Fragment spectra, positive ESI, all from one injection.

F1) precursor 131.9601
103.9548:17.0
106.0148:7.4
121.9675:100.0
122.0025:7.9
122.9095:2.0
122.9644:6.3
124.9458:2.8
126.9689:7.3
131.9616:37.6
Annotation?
Likely inorganic or metal-containing ion. Eluted at 9.9 min.

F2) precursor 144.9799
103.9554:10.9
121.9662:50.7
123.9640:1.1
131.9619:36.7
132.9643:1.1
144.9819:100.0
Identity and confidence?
Likely inorganic or metal-containing ion. Eluted at 9.9 min.

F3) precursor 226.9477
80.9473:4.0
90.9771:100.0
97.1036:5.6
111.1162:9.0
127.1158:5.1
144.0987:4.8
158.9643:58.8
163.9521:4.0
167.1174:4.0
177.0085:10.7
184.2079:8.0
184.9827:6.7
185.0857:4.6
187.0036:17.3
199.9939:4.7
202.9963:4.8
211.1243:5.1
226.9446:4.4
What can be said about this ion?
Likely inorganic or metal-containing ion. This scan alone may not settle the call. Eluted at 9.9 min.

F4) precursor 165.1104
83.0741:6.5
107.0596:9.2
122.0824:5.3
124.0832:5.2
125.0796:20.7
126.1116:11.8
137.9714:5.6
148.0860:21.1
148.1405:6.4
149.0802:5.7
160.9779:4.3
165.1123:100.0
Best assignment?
C6H14N4Na+; most likely C6H14N4 as [M+Na]+. No structure assigned. This scan alone may not settle the call. Eluted at 10.0 min.
Annotated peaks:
m/z 107.0596 C4H8N2Na+ loss of C2H6N2
m/z 124.0832 C4H11N3Na+ loss of C2H3N
m/z 148.0860 C6H11N3Na+ loss of NH3
m/z 149.0802 C5H10N4Na+ loss of CH4
m/z 165.1123 C6H14N4Na+ precursor

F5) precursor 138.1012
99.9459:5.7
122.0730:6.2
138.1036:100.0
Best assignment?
C7H12N3+; most likely C7H11N3 as [M+H]+. No structure assigned. This scan alone may not settle the call. Eluted at 10.0 min.
Annotated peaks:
m/z 122.0730 C6H8N3+ loss of CH4
m/z 138.1036 C7H12N3+ precursor
Possible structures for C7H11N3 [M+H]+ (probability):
5-methyl-2,5-diazabicyclo[2.2.1]heptane-2-carbonitrile, CN1CC2CC1CN2C#N: 0.11
5-methyl-3,4,6,7-tetrahydropyrazolo[4,3-c]pyridine, CN1CCC2=C(CN=N2)C1: 0.05
1,4-dimethyl-6-methylidenepyrimidin-2-amine, C=C1C=C(C)N=C(N)N1C: 0.04
5-methyl-3,4,6,7-tetrahydroimidazo[4,5-c]pyridine, CN1CCc2nc[nH]c2C1: 0.04
something else: 0.76

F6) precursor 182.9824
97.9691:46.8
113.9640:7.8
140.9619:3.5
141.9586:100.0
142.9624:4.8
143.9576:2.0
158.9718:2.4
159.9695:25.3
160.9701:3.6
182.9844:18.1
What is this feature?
Likely inorganic or metal-containing ion. Eluted at 10.0 min.

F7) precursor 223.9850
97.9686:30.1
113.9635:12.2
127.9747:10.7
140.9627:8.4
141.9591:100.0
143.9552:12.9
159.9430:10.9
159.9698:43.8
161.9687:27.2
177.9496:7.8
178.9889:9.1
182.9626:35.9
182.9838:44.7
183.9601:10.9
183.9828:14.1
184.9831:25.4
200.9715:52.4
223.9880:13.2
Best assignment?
Likely inorganic or metal-containing ion. Eluted at 10.0 min.

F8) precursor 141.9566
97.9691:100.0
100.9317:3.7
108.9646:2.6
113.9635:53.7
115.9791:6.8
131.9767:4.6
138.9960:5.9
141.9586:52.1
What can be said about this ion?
Likely inorganic or metal-containing ion. Eluted at 10.0 min.

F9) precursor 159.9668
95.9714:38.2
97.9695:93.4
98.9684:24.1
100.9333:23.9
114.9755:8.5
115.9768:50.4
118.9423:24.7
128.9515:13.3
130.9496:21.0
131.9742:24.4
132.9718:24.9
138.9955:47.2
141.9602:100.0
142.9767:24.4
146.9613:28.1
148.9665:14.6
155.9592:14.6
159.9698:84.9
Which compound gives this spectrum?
Likely inorganic or metal-containing ion. This scan alone may not settle the call. Eluted at 10.0 min.

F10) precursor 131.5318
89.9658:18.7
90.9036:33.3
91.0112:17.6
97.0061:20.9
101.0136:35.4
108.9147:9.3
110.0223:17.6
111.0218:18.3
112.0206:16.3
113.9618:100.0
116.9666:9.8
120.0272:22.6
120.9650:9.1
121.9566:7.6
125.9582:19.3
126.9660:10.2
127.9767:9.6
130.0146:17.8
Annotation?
Likely inorganic or metal-containing ion. This scan alone may not settle the call. Eluted at 10.0 min.

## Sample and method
Source: Homo sapiens
Instrument: maXis
Preparation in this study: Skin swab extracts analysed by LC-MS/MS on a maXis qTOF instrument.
Material: skin swab extract
Dataset: skin swabs
